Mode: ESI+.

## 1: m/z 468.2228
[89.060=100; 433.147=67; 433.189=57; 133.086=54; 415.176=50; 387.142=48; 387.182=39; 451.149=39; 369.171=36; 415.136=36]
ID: Best ion formula, uncertain: C23H34NO9+. Confidence 0.56. Elutes at 5.2 min.
Annotated peaks: 415.176 C23H27O7+ loss of 2 H2O + NH3; 387.182 C22H27O6+ loss of CH7NO3; 369.171 C22H25O5+ loss of CH9NO4; 133.086 C6H13O3+; 89.060 C4H9O2+

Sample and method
Source given for the study: Ocean Environmental Samples
Instrument: Q Exactive
Method: Q Exactive
Study: 220420 EcoHABMBARI0421 EnvMetabOrbi
Keywords: Ocean
MassIVE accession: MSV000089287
